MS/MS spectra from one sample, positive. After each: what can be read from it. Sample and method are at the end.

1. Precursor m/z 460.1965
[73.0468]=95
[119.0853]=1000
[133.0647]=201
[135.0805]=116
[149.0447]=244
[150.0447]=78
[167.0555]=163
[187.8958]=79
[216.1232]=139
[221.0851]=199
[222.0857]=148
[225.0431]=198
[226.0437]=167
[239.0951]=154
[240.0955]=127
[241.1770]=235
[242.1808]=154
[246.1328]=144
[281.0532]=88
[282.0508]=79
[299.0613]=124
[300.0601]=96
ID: By mass alone: 167.0555 C6H7N4O2+, 135.0805 C9H11O+, 119.0853 C9H11+. Elutes at 13.9 min.

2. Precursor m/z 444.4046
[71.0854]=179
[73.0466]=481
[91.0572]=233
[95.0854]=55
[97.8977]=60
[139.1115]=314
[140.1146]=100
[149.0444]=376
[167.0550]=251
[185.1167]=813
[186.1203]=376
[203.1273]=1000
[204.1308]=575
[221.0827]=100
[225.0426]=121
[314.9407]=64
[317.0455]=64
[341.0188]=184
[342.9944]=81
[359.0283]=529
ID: Ion C26H54NO4+, likely [M+NH4]+ of C26H50O4; structure open. Some main peaks are unassigned, so the spectrum may be mixed. Elutes at 13.9 min.

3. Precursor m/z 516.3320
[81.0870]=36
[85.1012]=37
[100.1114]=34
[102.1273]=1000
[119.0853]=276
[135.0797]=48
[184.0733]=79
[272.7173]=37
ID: Candidate ion formulas, none certain: C30H46NO6+, score 0.85. Under C30H46NO6+: fragments: 135.0797 C9H11O+, 119.0853 C9H11+, 102.1273 C6H16N+. Elutes at 13.9 min.

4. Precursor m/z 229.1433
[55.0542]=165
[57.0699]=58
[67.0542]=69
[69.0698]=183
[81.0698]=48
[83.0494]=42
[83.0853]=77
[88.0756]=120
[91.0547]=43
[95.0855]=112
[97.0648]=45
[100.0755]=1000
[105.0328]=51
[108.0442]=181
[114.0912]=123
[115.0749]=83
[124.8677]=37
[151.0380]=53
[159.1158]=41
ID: Tentative composition C12H21O4+. This ion alone may not settle the call. Some main peaks are unassigned, so the spectrum may be mixed. Elutes at 13.8 min.

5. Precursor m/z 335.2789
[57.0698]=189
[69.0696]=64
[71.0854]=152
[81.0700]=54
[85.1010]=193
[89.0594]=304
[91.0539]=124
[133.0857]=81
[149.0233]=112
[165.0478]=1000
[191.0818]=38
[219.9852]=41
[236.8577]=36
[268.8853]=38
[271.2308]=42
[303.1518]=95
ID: Ion C18H39O5+, likely [M+H]+ of C18H38O5; structure open. Elutes at 13.9 min.

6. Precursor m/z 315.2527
[55.0177]=158 C3H3O+
[57.0698]=147 C4H9+
[69.0698]=75 C5H9+
[71.0855]=68 C5H11+
[81.0696]=153 C6H9+
[91.0540]=1000 C7H7+
[92.0574]=648
[93.0606]=140
[95.0856]=75 C7H11+
[102.0913]=102
[121.1010]=130 C9H13+
[133.0644]=212 C9H9O+
[139.1112]=305 C9H15O+
[149.0230]=278
[149.0592]=124
[150.0260]=309
[151.0282]=269
[185.1168]=113 C10H17O3+
[187.1115]=206
[203.1270]=126 C10H19O4+
[225.0424]=82
[226.1150]=84
ID: Tentative composition C18H35O4+. A better scan would help confirm this. Elutes at 13.9 min.

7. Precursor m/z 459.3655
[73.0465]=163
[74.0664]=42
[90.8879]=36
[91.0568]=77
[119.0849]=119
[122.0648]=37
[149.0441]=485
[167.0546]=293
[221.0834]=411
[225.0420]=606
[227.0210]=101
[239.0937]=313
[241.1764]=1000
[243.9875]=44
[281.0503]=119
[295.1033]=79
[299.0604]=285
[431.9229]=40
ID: By mass alone: 149.0441 C5H9O5+, 119.0849 C9H11+. Elutes at 13.9 min.

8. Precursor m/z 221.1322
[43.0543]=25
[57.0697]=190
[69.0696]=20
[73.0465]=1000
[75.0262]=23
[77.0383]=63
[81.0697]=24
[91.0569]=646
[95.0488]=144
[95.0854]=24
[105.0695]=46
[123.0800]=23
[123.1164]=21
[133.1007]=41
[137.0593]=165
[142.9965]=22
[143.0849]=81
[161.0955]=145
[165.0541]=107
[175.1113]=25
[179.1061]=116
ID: Tentative composition C17H17+. Some main peaks are unassigned, so the spectrum may be mixed. Elutes at 13.9 min.

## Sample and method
Species: Homo sapiens
MS platform: Orbitrap Eclipse
Study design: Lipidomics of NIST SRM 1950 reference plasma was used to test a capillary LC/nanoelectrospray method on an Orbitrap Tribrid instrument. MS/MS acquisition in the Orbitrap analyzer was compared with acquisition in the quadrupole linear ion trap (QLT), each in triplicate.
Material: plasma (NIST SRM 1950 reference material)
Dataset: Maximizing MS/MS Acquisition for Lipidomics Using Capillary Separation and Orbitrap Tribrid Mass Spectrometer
Tags: lipidomics, nanoLC, tribrid instrument
Repository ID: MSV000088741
